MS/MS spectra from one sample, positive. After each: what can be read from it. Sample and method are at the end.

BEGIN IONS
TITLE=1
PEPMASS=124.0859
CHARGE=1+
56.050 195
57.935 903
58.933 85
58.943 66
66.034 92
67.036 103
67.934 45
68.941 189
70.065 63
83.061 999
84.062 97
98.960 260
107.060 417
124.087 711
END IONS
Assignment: Tentative composition C6H10N3+. It comes off at 4.0 min.
Peak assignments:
  56.050 C3H6N+ loss of C3H4N2
  66.034 C4H4N+ loss of C2H6N2
  70.065 C4H8N+ loss of C2H2N2
  83.061 C4H7N2+ loss of C2H3N
  107.060 C6H7N2+ loss of NH3
  124.087 C6H10N3+ (precursor)

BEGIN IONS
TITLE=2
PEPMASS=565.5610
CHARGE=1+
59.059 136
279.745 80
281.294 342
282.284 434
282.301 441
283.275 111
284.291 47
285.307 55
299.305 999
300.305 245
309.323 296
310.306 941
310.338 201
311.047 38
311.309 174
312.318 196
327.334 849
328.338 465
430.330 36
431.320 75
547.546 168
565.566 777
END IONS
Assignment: Tentatively N-[2-(hexadecanoylamino)ethyl]octadecanamide, CCCCCCCCCCCCCCCCCC(=O)NCCNC(=O)CCCCCCCCCCCCCCC or a related isomer (C36H72N2O2, [M+H]+). This scan alone may not settle the call. It comes off at 4.0 min.
Peak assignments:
  59.059 C2H7N2+
  281.294 C18H37N2+
  283.275 C17H35N2O+
  299.305 C18H39N2O+
  309.323 C20H41N2+
  327.334 C20H43N2O+
  565.566 C36H73N2O2+ (precursor)
Possible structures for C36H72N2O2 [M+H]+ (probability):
  N-[2-(hexadecanoylamino)ethyl]octadecanamide, CCCCCCCCCCCCCCCCCC(=O)NCCNC(=O)CCCCCCCCCCCCCCC (69%)
  none of these (31%)

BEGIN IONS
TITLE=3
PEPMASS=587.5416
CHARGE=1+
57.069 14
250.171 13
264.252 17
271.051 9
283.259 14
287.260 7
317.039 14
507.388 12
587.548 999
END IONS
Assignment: Tentative composition C36H72N2NaO2+. This ion alone may not settle the call. It comes off at 3.9 min.

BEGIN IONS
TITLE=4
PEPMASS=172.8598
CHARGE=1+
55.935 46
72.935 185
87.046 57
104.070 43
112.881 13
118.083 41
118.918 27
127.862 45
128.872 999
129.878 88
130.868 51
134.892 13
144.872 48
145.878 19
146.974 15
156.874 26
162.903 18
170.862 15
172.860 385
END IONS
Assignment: Reads as inorganic or metal-containing ion. It comes off at 4.1 min.

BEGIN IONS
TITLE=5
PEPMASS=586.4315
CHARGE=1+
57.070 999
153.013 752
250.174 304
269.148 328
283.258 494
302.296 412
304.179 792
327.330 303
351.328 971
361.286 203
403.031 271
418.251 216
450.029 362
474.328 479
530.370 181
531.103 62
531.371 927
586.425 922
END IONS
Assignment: Losses from the precursor: C4H8 to 530.370. Low-mass fragments fit 57.070 C4H9+. It comes off at 3.6 min.

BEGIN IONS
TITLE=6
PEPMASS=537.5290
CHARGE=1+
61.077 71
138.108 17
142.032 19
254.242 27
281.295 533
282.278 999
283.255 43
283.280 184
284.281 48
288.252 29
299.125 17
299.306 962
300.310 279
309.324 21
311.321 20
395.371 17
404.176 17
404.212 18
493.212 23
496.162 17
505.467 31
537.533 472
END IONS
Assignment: Tentatively N-[2-(hexadecanoylamino)ethyl]hexadecanamide, CCCCCCCCCCCCCCCC(=O)NCCNC(=O)CCCCCCCCCCCCCCC or a related isomer (C34H68N2O2, [M+H]+). It comes off at 3.6 min.
Peak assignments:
  61.077 C2H9N2+
  281.295 C18H37N2+
  282.278 C18H36NO+
  299.306 C18H39N2O+
  537.533 C34H69N2O2+ (precursor)
Possible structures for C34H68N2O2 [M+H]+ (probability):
  N-[2-(hexadecanoylamino)ethyl]hexadecanamide, CCCCCCCCCCCCCCCC(=O)NCCNC(=O)CCCCCCCCCCCCCCC (56%)
  none of these (44%)

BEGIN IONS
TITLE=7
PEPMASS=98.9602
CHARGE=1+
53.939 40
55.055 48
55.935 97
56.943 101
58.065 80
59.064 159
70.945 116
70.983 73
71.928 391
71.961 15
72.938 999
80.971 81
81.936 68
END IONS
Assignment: Reads as inorganic or metal-containing ion. It comes off at 4.1 min.

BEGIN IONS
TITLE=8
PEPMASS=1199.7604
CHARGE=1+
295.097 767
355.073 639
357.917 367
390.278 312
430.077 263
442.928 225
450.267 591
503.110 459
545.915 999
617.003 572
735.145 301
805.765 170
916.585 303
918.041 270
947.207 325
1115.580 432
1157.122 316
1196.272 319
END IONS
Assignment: Tentative composition C73H108NaO12+. This scan alone may not settle the call. It comes off at 3.4 min.

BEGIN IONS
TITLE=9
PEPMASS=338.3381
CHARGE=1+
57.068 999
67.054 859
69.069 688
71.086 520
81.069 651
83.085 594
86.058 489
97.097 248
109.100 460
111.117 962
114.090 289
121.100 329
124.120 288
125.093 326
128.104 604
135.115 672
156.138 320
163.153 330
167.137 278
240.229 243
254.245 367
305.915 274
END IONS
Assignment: Tentatively the lipid FA 22:1 amide (C22H43NO, [M+H]+). It comes off at 3.6 min.
Peak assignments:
  57.068 C4H9+
  67.054 C5H7+
  69.069 C5H9+
  71.086 C5H11+
  81.069 C6H9+
  83.085 C6H11+
  86.058 C4H8NO+
  109.100 C8H13+
  111.117 C8H15+
  114.090 C6H12NO+
  121.100 C9H13+
  135.115 C10H15+
  156.138 C9H18NO+
  254.245 C16H32NO+ loss of C6H12

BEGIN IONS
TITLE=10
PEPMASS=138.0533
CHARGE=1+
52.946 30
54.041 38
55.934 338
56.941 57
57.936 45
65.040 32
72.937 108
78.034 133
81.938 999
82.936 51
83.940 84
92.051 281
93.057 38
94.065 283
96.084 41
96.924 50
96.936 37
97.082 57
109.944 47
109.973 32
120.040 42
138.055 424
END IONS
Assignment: Composition C7H8NO2+; not identified further. This scan alone may not settle the call. Much of the strong signal is not assigned to this ion. It comes off at 4.1 min.

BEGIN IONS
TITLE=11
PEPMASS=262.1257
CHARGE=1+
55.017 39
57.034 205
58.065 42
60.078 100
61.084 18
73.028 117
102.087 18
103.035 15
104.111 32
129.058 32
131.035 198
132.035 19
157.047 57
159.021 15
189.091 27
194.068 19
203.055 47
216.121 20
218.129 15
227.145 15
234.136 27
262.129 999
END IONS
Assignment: Tentative composition C11H20NO6+. This scan alone may not settle the call. It comes off at 4.0 min.
Peak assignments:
  55.017 C3H3O+
  57.034 C3H5O+
  58.065 C3H8N+
  73.028 C3H5O2+
  203.055 C8H11O6+ loss of C3H9N
  216.121 C10H18NO4+ loss of CH2O2
  262.129 C11H20NO6+ (precursor)

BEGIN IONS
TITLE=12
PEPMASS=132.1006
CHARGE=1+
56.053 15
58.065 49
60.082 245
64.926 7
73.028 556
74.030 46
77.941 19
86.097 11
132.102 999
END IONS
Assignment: C6H14NO2+; most likely C6H13NO2 as [M+H]+. No structure assigned. It comes off at 4.0 min.
Peak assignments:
  58.065 C3H8N+ loss of C3H6O2
  60.082 C3H10N+ loss of C3H4O2
  73.028 C3H5O2+ loss of C3H9N
  132.102 C6H14NO2+ (precursor)

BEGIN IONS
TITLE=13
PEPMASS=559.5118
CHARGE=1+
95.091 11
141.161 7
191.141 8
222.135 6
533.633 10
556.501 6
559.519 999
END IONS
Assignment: Composition C34H68N2NaO2+; not identified further. This ion alone may not settle the call. It comes off at 3.6 min.

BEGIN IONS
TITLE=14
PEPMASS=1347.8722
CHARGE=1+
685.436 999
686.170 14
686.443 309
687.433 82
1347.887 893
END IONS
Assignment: Composition C84H126NaO8P2+; not identified further. This ion alone may not settle the call. Much of the strong signal is not assigned to this ion. It comes off at 3.7 min.

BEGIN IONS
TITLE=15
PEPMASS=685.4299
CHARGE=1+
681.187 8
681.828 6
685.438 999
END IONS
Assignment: Tentative composition C42H63NaO4P+. This ion alone may not settle the call. It comes off at 3.7 min.

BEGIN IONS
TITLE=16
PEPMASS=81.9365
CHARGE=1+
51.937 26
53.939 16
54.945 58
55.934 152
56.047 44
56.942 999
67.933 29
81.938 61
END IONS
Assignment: Reads as inorganic or metal-containing ion. It comes off at 4.4 min.

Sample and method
Organism: Antarctic bacteria
Acquired on: Agilent QTOF
Study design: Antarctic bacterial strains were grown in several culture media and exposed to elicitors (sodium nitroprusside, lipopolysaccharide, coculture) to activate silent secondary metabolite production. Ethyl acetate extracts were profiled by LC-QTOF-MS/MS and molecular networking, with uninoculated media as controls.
Medium: R2YE
Treatment: sodium nitroprusside (SNP)
Project: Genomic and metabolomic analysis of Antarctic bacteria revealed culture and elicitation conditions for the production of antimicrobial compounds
